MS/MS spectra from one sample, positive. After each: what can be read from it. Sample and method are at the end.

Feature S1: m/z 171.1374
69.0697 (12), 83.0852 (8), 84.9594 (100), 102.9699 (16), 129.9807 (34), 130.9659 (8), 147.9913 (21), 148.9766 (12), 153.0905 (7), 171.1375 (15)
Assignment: Likely formula C10H18O2 ([M+H]+, ion C10H19O2+). Some main peaks are unassigned, so the spectrum may be mixed. Retention 226 s.

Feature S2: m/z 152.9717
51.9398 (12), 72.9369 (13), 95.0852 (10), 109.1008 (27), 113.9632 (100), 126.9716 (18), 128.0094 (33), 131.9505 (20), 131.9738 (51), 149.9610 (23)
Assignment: Probably not a sample metabolite as such: iron adduct ion, FeC2H6N2ONa+. Estimated probability 0.97. Retention 203 s.

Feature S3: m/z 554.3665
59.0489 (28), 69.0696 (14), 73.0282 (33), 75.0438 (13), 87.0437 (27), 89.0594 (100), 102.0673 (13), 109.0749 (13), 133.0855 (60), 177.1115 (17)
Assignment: Tentative composition C30H52NO8+. Estimated probability 0.53. Retention 228 s.
Peak assignments: 87.0437 = C4H7O2+; 75.0438 = C3H7O2+; 73.0282 = C3H5O2+; 69.0696 = C5H9+; 59.0489 = C3H7O+

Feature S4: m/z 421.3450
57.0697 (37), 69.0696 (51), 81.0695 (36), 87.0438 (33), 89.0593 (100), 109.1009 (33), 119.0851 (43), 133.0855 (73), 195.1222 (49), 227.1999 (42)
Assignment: Tentative composition C30H45O+. Another ion of the same compound would help confirm this. Estimated probability 0.84. Retention 230 s.
Peak assignments: 119.0851 = C9H11+; 109.1009 = C8H13+; 81.0695 = C6H9+; 69.0696 = C5H9+; 57.0697 = C4H9+

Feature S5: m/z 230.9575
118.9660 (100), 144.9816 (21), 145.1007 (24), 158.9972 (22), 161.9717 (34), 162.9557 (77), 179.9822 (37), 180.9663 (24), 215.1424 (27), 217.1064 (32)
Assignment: No confident match or formula. Retention 183 s.

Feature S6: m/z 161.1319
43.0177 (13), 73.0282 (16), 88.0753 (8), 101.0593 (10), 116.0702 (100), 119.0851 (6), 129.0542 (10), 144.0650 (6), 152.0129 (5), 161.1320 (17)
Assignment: Composition C12H17+; not identified further. Possibly formed in the source. Some main peaks are unassigned, so the spectrum may be mixed. Retention 223 s.

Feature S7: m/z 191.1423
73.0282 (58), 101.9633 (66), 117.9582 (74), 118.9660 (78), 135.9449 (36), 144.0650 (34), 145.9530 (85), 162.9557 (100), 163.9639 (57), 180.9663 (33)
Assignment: Tentative composition C13H19O+. The call may need more than this one scan. Some main peaks are unassigned, so the spectrum may be mixed. Retention 199 s.

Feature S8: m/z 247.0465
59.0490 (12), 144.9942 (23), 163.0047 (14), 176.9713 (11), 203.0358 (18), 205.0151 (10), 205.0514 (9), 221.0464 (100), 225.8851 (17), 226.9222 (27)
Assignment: By mass alone: 59.0490 C3H7O+. Retention 207 s.

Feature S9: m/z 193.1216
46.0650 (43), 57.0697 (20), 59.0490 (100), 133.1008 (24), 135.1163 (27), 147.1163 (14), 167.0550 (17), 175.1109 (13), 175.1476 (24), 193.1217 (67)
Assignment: Likely formula C12H16O2 ([M+H]+, ion C12H17O2+). Estimated probability 0.87. Retention 221 s.
Peak assignments: 193.1217 = precursor; 175.1109 = C12H15O+; 147.1163 = C11H15+; 135.1163 = C10H15+; 133.1008 = C10H13+; 59.0490 = C3H7O+; 57.0697 = C4H9+

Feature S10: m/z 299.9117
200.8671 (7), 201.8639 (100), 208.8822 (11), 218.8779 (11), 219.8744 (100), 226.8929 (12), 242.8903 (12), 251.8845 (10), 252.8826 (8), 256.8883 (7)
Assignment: Likely inorganic or metal-containing ion. Estimated probability 0.65. Retention 208 s.

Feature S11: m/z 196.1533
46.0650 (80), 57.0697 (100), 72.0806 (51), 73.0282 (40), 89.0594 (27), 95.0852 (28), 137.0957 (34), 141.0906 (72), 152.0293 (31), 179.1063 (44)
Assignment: Tentative composition C8H22NO4+. The call may need more than this one scan. Retention 230 s.

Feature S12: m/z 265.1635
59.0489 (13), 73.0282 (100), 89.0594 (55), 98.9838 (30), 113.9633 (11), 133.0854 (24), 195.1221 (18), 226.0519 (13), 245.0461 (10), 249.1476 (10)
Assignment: Tentative composition C12H25O6+. The call may need more than this one scan. Estimated probability 0.79. Retention 200 s.
Peak assignments: 195.1221 = C8H19O5+; 133.0854 = C6H13O3+; 89.0594 = C4H9O2+; 73.0282 = C3H5O2+; 59.0489 = C3H7O+

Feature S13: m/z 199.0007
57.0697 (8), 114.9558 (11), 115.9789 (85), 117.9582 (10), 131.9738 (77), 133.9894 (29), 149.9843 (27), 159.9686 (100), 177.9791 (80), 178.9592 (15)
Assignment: Likely inorganic or metal-containing ion. Estimated probability 0.80. Retention 207 s.

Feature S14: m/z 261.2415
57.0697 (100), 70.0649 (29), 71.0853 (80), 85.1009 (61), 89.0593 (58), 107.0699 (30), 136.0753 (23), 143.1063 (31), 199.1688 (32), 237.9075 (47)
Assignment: By mass alone: 107.0699 C4H11O3+, 89.0593 C4H9O2+, 85.1009 C6H13+, 71.0853 C5H11+, 57.0697 C4H9+. Retention 223 s.

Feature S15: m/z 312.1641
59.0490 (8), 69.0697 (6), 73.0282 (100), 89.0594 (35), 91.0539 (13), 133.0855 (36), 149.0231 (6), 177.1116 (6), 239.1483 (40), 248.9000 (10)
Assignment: Likely formula C12H22O8 ([M+NH4]+, ion C12H26NO8+). Estimated probability 0.78. Retention 227 s.
Structure candidates for C12H22O8 [M+NH4]+, most likely first: 0.14 O=COCCOCCOCCOCCOCCOC=O (in silico); 0.07 O=C(O)CCOCCOCCOCCOCCC(=O)O; 0.79 not listed
Peak assignments: 239.1483 = C10H23O6+; 177.1116 = C8H17O4+; 149.0231 = C8H5O3+; 133.0855 = C6H13O3+; 91.0539 = C7H7+; 89.0594 = C4H9O2+; 73.0282 = C3H5O2+; 69.0697 = C5H9+; 59.0490 = C3H7O+

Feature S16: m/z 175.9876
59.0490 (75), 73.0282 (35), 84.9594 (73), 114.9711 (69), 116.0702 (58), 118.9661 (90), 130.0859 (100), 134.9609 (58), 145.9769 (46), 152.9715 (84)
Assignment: Precursor loses CH2O to 145.9769. Retention 203 s.

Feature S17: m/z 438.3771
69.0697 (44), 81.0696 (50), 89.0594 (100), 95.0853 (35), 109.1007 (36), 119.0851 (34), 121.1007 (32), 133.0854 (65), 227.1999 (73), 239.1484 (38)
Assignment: Tentative composition C23H52NO6+. The call may need more than this one scan. Estimated probability 0.69. Retention 224 s.
Structure candidates for C23H48O6 [M+NH4]+, most likely first: 0.12 2-[2-[2-[2-(2-tridecoxyethoxy)ethoxy]ethoxy]ethoxy]ethanol, CCCCCCCCCCCCCOCCOCCOCCOCCOCCO; 0.08 CCCCCCCCCCCC(C)OCCOCCOCCOCCOCCO (in silico); 0.80 not listed
Peak assignments: 239.1484 = C10H23O6+; 227.1999 = C14H27O2+; 121.1007 = C9H13+; 119.0851 = C9H11+; 109.1007 = C8H13+; 95.0853 = C7H11+; 81.0696 = C6H9+; 69.0697 = C5H9+

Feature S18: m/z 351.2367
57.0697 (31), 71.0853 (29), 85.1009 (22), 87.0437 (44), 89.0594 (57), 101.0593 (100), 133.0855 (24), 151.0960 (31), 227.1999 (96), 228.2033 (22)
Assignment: Likely formula C17H34O7 ([M+H]+, ion C17H35O7+). Estimated probability 0.88. Retention 223 s.
Peak assignments: 227.1999 = C14H27O2+; 151.0960 = C6H15O4+; 133.0855 = C6H13O3+; 101.0593 = C5H9O2+; 89.0594 = C4H9O2+; 87.0437 = C4H7O2+; 85.1009 = C6H13+; 71.0853 = C5H11+; 57.0697 = C4H9+

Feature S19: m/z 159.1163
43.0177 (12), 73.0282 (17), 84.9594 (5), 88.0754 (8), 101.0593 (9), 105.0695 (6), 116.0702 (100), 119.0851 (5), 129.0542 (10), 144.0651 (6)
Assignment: Tentative composition C12H15+. Another ion of the same compound would help confirm this. Some main peaks are unassigned, so the spectrum may be mixed. Retention 225 s.

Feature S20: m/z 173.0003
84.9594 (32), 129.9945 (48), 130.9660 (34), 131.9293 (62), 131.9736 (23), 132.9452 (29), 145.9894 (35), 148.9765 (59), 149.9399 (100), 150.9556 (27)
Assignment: Probably not a sample metabolite as such: iron adduct ion, FeC4H9N2O2+. Estimated probability 0.97. Retention 208 s.

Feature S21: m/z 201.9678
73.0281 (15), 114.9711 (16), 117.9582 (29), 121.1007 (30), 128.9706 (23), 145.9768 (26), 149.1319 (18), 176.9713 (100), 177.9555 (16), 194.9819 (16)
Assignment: Probably not a sample metabolite as such: iron adduct ion, FeC7H7O2Na+. Estimated probability 0.97. Retention 182 s.

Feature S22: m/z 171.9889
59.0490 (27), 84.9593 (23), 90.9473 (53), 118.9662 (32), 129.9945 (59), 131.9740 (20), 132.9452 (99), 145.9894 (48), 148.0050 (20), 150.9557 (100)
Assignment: No annotation. Retention 202 s.

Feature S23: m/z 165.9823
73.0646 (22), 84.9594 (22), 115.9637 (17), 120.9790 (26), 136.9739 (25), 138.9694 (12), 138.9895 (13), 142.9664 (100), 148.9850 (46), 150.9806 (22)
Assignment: Unassigned. Retention 204 s.

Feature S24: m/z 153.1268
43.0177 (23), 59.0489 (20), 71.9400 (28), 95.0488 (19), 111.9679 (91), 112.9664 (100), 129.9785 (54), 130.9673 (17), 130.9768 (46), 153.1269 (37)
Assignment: Likely formula C10H16O ([M+H]+, ion C10H17O+). Some main peaks are unassigned, so the spectrum may be mixed. Retention 200 s.

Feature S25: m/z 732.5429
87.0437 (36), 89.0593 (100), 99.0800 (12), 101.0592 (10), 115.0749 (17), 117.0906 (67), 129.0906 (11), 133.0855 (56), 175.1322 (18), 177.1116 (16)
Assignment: Likely formula C36H74O13 ([M+NH4]+, ion C36H78NO13+). Class: Organooxygen compounds. Estimated probability 0.82. Retention 222 s.
Peak assignments: 177.1116 = C8H17O4+; 175.1322 = C9H19O3+; 133.0855 = C6H13O3+; 129.0906 = C7H13O2+; 117.0906 = C6H13O2+; 115.0749 = C6H11O2+; 101.0592 = C5H9O2+; 99.0800 = C6H11O+; 89.0593 = C4H9O2+; 87.0437 = C4H7O2+

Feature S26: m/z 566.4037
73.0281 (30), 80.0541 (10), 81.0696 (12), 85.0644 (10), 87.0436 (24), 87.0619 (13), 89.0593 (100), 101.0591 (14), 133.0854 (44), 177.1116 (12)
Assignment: Formula candidates: C32H56NO7+, score 0.47. By mass alone: 133.0854 C6H13O3+, 101.0591 C5H9O2+, 89.0593 C4H9O2+, 87.0436 C4H7O2+, 85.0644 C5H9O+, 81.0696 C6H9+, 73.0281 C3H5O2+. Retention 227 s.

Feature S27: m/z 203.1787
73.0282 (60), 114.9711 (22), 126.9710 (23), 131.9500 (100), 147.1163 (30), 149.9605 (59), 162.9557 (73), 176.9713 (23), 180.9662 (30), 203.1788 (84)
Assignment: Composition C15H23+; not identified further. Some main peaks are unassigned, so the spectrum may be mixed. Retention 210 s.

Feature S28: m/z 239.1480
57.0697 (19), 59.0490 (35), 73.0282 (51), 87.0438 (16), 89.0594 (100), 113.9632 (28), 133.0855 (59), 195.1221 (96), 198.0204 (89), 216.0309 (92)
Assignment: Tentative composition C10H23O6+. Estimated probability 0.81. Retention 200 s.
Structure candidates for C10H22O6 [M+H]+, most likely first: 0.40 pentaethylene glycol, OCCOCCOCCOCCOCCO; 0.60 not listed
Peak assignments: 195.1221 = C8H19O5+; 133.0855 = C6H13O3+; 89.0594 = C4H9O2+; 87.0438 = C4H7O2+; 73.0282 = C3H5O2+; 59.0490 = C3H7O+; 57.0697 = C4H9+

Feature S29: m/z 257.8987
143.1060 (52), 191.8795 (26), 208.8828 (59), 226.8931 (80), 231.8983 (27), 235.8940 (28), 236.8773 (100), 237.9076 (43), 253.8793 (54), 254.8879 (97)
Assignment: Likely inorganic or metal-containing ion. Estimated probability 0.65. Retention 208 s.

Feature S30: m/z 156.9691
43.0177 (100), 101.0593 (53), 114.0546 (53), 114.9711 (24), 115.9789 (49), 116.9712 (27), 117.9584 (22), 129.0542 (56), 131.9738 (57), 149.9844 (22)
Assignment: Probably not a sample metabolite as such: iron adduct ion, FeC3H5N2O2+. Estimated probability 0.97. Retention 194 s.

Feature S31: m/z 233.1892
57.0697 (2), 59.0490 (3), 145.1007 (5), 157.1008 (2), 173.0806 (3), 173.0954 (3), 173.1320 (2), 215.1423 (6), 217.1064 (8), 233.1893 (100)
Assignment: Tentative composition C16H25O+. The call may need more than this one scan. Estimated probability 0.84. Retention 194 s.
Peak assignments: 233.1893 = precursor; 173.1320 = C13H17+; 145.1007 = C11H13+; 59.0490 = C3H7O+; 57.0697 = C4H9+

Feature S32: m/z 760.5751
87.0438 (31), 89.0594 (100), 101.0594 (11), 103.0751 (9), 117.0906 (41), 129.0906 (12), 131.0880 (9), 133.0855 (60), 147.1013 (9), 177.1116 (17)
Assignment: Likely formula C38H78O13 ([M+NH4]+, ion C38H82NO13+). Estimated probability 0.76. Retention 224 s.
Peak assignments: 177.1116 = C8H17O4+; 147.1013 = C7H15O3+; 133.0855 = C6H13O3+; 129.0906 = C7H13O2+; 117.0906 = C6H13O2+; 103.0751 = C5H11O2+; 101.0594 = C5H9O2+; 89.0594 = C4H9O2+; 87.0438 = C4H7O2+

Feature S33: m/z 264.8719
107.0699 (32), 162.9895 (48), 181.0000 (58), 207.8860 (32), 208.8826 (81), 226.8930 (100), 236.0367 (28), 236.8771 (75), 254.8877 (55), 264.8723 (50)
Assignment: Precursor loses CO to 236.8771. Retention 206 s.

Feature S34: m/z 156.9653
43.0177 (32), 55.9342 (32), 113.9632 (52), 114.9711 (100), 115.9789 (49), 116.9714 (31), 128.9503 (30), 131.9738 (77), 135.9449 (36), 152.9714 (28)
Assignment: Likely inorganic or metal-containing ion. Estimated probability 0.65. Retention 212 s.

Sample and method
Species: Archangium primigenium
MS platform: Orbitrap Fusion
Method: Orbitrap Fusion
Study: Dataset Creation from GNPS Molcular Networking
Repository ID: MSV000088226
